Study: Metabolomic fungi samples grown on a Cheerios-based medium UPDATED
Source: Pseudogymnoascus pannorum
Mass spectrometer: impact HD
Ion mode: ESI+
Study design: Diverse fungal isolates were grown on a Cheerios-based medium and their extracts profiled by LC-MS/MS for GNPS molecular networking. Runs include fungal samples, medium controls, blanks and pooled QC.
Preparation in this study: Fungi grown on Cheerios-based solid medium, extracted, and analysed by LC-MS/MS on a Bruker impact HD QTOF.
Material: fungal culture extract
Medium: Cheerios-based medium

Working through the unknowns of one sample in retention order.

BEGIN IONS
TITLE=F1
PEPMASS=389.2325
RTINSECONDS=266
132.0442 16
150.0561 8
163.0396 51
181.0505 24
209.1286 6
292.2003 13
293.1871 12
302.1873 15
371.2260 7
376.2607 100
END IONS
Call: Ion formula C23H33O5+; adduct and structure open. A better scan would help confirm this. Much of the strong signal is not assigned to this ion.

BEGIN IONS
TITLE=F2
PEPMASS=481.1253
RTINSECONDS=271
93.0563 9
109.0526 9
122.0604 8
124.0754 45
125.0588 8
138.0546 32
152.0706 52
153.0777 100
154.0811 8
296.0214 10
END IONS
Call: Small ions: 152.0706 C8H10NO2+, 138.0546 C7H8NO2+, 124.0754 C7H10NO+, 122.0604 C7H8NO+. Formula: undetermined. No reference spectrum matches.

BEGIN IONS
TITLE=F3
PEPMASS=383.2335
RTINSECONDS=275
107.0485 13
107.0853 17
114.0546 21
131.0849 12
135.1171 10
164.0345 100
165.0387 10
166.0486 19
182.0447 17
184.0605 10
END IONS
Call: Ranked ion formulas (unconfirmed): C23H31N2O3+ (68% of fragment height). If right, neutral C23H30N2O3, [M+H]+. Assuming C23H31N2O3+: fragments: 164.0345 C8H6NO3+, 135.1171 C10H15+, 131.0849 C10H11+, 114.0546 C5H8NO2+, 107.0853 C8H11+, 107.0485 C7H7O+. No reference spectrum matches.

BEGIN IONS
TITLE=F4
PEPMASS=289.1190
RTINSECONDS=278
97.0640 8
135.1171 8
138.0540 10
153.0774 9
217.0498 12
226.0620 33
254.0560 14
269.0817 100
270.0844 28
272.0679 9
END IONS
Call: Ion formula C15H17N2O4+; adduct and structure open. A better scan would help confirm this. Much of the strong signal is not assigned to this ion.

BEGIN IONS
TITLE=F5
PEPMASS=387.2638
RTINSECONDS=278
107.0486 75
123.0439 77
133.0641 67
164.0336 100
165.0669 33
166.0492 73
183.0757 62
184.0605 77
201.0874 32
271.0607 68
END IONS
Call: Formula: undetermined. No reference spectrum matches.

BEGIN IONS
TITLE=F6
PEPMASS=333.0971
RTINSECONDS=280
97.0631 6
151.0379 8 C8H7O3+
169.0870 6
209.0444 100 C10H9O5+
210.0493 12
219.0300 13
257.0452 11 C14H9O5+
272.0680 29 C15H12O5+•
273.0731 6
299.0543 14 C16H11O6+
END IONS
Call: [M+H]+ of C17H16O7; a weak lead is sulochrin, COC(=O)c1cc(O)cc(OC)c1C(=O)c1c(O)cc(C)cc1O or something close to it. Likely class: Benzene and substituted derivatives. (p = 0.69).
Chance of each structure for C17H16O7 [M+H]+: sulochrin, COC(=O)c1cc(O)cc(OC)c1C(=O)c1c(O)cc(C)cc1O 0.18; COC(=O)c1cc(OC)cc(O)c1C(=O)c1c(O)cc(C)cc1O 0.04; COC(=O)c1cc(O)cc(OC)c1C(=O)c1c(O)ccc(C)c1O 0.04; not listed 0.74

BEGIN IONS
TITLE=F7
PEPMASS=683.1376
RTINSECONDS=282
287.0919 12 C16H15O5+
288.0937 8
294.0493 14 C15H11NaO5+•
299.0554 11 C16H11O6+
300.0590 9
325.0685 100 C16H14NaO6+
326.0730 15
332.0850 4
353.0648 25 C19H13O7+
354.0704 4
END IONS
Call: Tentative composition C34H28NaO14+. A better scan would help confirm this. (p = 0.70)

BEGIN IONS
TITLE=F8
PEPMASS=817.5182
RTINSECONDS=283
100.1119 45 C6H14N+
256.1656 100 C12H22N3O3+
257.1696 12
383.2659 28
435.2601 27
562.3602 45 C29H48N5O6+
563.3605 18
690.4200 29
691.4223 11
817.5186 60 C41H69N8O9+ (precursor)
END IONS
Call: Tentative composition C41H69N8O9+. (p = 0.66)

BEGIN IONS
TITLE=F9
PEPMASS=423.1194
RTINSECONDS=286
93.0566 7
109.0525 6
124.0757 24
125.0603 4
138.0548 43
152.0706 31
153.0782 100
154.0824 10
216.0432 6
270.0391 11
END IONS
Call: Small ions: 152.0706 C8H10NO2+, 138.0548 C7H8NO2+, 124.0757 C7H10NO+. Formula: undetermined. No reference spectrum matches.

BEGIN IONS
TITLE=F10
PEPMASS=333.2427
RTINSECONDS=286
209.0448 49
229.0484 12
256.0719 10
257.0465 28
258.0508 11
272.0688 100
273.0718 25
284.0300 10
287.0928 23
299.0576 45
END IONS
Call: Tentative composition C21H33O3+. The call may need more than this one scan. Much of the strong signal is not assigned to this ion.

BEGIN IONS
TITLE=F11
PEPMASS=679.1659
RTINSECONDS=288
256.0735 5
271.0596 15 C15H11O5+
272.0682 56 C15H12O5+•
273.0723 9
287.0916 100 C16H15O5+
288.0946 18
299.0557 100 C16H11O6+
300.0593 16
331.0810 29 C17H15O7+
332.0837 5
END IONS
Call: Tentative composition C34H31O15+. Likely class: Depsides and depsidones. (p = 0.84)

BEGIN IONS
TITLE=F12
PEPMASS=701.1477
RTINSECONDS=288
123.0421 9
137.0605 7 C8H9O2+
195.1002 6
197.0796 6
209.0790 7 C9H14NaO4+
237.1068 5
255.1199 6
325.0692 13 C16H14NaO6+
371.0742 100 C17H16NaO8+
372.0779 20
END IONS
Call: C34H30NaO15+; most likely C34H30O15 as [M+Na]+. No structure assigned. Likely class: Depsides and depsidones. Another ion of the same compound would help confirm this. (p = 0.78)

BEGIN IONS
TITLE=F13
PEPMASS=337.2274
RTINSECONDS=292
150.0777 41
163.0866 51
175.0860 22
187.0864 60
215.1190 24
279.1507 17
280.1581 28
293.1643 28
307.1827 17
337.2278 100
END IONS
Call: Formula: undetermined. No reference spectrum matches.

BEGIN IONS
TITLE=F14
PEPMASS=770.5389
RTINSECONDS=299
86.0965 22 C5H12N+
255.1707 20 C13H23N2O3+
340.2596 45 C18H34N3O3+
368.2553 100
369.2577 24
453.3073 77
454.3107 20
522.3291 41 C26H44N5O6+
540.3397 19 C26H46N5O7+
635.4147 14
END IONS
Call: [M+H]+ of C38H71N7O9; a weak lead is CCCCCCCC(=O)NCC(=O)NC(C)C(=O)NC(CC(C)C)C(=O)NC(C)(C)C(=O)NC(CO)C(=O)NC(C(=O)NC(CO)CC(C)C)C(C)CC or something close to it. (p = 0.52).
Chance of each structure for C38H71N7O9 [M+H]+: CCCCCCCC(=O)NCC(=O)NC(C)C(=O)NC(CC(C)C)C(=O)NC(C)(C)C(=O)NC(CO)C(=O)NC(C(=O)NC(CO)CC(C)C)C(C)CC 0.23; not listed 0.77

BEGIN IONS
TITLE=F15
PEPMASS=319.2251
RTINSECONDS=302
123.0808 6 C8H11O+
123.1165 11 C9H15+
135.0441 8 C8H7O2+
137.0593 100 C8H9O2+
138.0634 20
165.0548 69 C9H9O3+
177.0524 8
181.0470 9
243.1003 7
319.2250 17 C20H31O3+ (precursor)
END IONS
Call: Tentative composition C20H31O3+. (p = 0.76)

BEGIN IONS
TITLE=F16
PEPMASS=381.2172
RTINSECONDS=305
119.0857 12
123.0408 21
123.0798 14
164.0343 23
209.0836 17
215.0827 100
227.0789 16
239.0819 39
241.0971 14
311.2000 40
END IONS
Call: Small ions: 119.0857 C9H11+. Formula: undetermined. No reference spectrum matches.

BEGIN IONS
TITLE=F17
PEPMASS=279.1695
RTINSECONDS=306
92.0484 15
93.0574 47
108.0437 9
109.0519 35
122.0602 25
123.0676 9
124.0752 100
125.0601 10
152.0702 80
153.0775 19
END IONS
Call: Small ions: 152.0702 C8H10NO2+, 125.0601 C7H9O2+, 122.0602 C7H8NO+. Formula: undetermined. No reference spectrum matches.

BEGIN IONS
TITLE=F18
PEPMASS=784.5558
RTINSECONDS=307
86.0961 29 C5H12N+
123.0404 15
255.1692 23
282.1782 17
340.2581 53
368.2553 100
467.3227 56
468.3268 23
536.3460 32
554.3544 28 C27H48N5O7+
END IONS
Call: [M+H]+ of C39H73N7O9; a weak lead is CCCCCCCC(=O)NCC(=O)NC(C)C(=O)NC(CC(C)C)C(=O)NC(C)(CC)C(=O)NC(CO)C(=O)NC(C(=O)NC(CO)CC(C)C)C(C)CC or something close to it. Likely class: Polypeptides. (p = 0.52).
Chance of each structure for C39H73N7O9 [M+H]+: CCCCCCCC(=O)NCC(=O)NC(C)C(=O)NC(CC(C)C)C(=O)NC(C)(CC)C(=O)NC(CO)C(=O)NC(C(=O)NC(CO)CC(C)C)C(C)CC 0.26; not listed 0.74

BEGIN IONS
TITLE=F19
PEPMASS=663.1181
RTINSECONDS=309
151.0387 12 C8H7O3+
285.0396 10 C15H9O6+
317.0659 100 C16H13O7+
318.0693 19
449.0339 10
475.0467 6 C19H16NaO13+
507.0398 7
539.0423 13
567.0372 9
599.0643 20
END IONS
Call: Tentative composition C27H28NaO18+. A better scan would help confirm this. (p = 0.81)

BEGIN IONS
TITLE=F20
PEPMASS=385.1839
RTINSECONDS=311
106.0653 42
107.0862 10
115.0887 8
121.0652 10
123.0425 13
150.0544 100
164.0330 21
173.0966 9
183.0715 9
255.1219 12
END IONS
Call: Small ions: 121.0652 C8H9O+, 106.0653 C7H8N+. Formula: undetermined. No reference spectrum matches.

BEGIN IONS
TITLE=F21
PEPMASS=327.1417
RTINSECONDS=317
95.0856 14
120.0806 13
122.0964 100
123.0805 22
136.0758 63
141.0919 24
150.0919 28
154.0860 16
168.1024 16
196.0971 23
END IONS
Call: Small ions: 168.1024 C9H14NO2+, 154.0860 C8H12NO2+, 136.0758 C8H10NO+, 123.0805 C8H11O+, 122.0964 C8H12N+, 120.0806 C8H10N+, 95.0856 C7H11+. Formula: undetermined. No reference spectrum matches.

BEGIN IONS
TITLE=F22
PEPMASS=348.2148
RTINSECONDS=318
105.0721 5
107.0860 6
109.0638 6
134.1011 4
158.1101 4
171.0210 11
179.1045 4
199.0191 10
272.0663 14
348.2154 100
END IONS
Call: Tentative composition C18H31NNaO4+. A better scan would help confirm this.

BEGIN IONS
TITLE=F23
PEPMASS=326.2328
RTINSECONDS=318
95.0846 30 C7H11+
107.0860 11 C8H11+
122.0964 100 C8H12N+
123.0796 24 C8H11O+
123.1170 9 C9H15+
136.0754 43 C8H10NO+
141.0895 25
150.0920 11 C9H12NO+
168.1021 20 C9H14NO2+
196.0989 15
END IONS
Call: C18H32NO4+; most likely C18H31NO4 as [M+H]+. No structure assigned. A better scan would help confirm this. (p = 0.90)

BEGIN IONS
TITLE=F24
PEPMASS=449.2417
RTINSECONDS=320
123.0782 3
206.0439 15 C10H8NO4+
221.0909 4
247.0695 100 C10H12N2NaO4+
248.0728 11
265.0805 19
266.0821 3
447.2933 4
END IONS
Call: Tentative composition C25H34N2NaO4+. Another ion of the same compound would help confirm this. (p = 0.73)

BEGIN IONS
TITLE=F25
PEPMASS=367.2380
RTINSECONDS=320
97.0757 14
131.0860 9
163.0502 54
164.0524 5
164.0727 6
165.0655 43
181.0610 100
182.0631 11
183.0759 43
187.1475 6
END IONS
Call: Small ions: 131.0860 C10H11+, 97.0757 C5H9N2+. Formula: undetermined. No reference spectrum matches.

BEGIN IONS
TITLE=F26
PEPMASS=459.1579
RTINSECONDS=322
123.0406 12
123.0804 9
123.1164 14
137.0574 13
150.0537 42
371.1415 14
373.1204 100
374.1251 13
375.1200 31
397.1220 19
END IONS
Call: Small ions: 123.1164 C9H15+, 123.0804 C8H11O+. Formula: undetermined. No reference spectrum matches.

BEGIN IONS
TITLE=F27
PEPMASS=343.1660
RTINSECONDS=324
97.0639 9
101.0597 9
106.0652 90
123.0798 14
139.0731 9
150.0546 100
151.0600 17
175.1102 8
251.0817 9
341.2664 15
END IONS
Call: Small ions: 106.0652 C7H8N+, 101.0597 C5H9O2+. Formula: undetermined. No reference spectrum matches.

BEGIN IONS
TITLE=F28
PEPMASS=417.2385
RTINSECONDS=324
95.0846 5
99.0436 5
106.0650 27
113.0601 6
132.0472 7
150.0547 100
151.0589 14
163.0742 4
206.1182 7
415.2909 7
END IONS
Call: Small ions: 113.0601 C6H9O2+, 106.0650 C7H8N+, 99.0436 C5H7O2+. Formula: undetermined. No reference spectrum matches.

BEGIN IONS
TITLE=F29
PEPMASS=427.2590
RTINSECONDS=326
107.0487 62 C7H7O+
107.0853 100 C8H11+
131.0855 85 C10H11+
135.1168 73 C10H15+
145.1002 54 C11H13+
173.0952 88 C12H13O+
183.0754 55 C8H11N2O3+
187.1485 87 C14H19+
207.0765 57 C10H11N2O3+
229.1590 66 C16H21O+
END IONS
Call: C25H35N2O4+; most likely C25H34N2O4 as [M+H]+. No structure assigned. (p = 0.73)

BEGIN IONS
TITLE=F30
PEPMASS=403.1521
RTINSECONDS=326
109.0990 6
123.0413 7
123.0808 7 C8H11O+
137.0587 9 C8H9O2+
181.0821 4
197.0824 4
359.1207 5
360.1329 100 C21H21NaO4+•
361.1382 31
362.1400 7
END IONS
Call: C23H24NaO5+; most likely C23H24O5 as [M+Na]+. No structure assigned. Another ion of the same compound would help confirm this. (p = 0.86)

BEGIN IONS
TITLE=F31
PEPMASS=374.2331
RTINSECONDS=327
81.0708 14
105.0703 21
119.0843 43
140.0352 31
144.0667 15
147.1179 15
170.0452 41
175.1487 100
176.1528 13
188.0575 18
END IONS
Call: Small ions: 105.0703 C8H9+. Formula: undetermined. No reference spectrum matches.

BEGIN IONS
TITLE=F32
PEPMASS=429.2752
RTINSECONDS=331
107.0493 100 C7H7O+
107.0853 71 C8H11+
131.0859 50 C10H11+
145.1013 52 C11H13+
161.0961 73 C11H13O+
173.0964 55 C12H13O+
183.0760 57 C8H11N2O3+
207.0766 67 C10H11N2O3+
229.1592 69 C16H21O+
271.2057 56 C19H27O+
END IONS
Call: Tentative composition C25H37N2O4+. (p = 0.53)

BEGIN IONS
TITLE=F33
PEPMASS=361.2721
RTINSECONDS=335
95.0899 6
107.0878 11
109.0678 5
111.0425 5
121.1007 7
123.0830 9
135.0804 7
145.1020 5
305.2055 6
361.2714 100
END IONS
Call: Ion formula C21H38NaO3+; adduct and structure open. Another ion of the same compound would help confirm this.

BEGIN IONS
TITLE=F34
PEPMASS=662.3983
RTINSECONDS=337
97.0651 8 C6H9O+
123.0413 13
137.0565 8
139.0748 8 C8H11O2+
181.0859 12 C10H13O3+
195.0974 13 C6H15N2O5+
197.0784 13 C8H14NaO4+
255.1165 10 C20H15+
329.1559 14
662.3977 100 C33H57N3NaO9+ (precursor)
END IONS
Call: [M+Na]+ of C33H57N3O9; a weak lead is Enniatin B, CC(C)C1OC(=O)C(C(C)C)N(C)C(=O)C(C(C)C)OC(=O)C(C(C)C)N(C)C(=O)C(C(C)C)OC(=O)C(C(C)C)N(C)C1=O or something close to it. Another ion of the same compound would help confirm this. (p = 0.63)
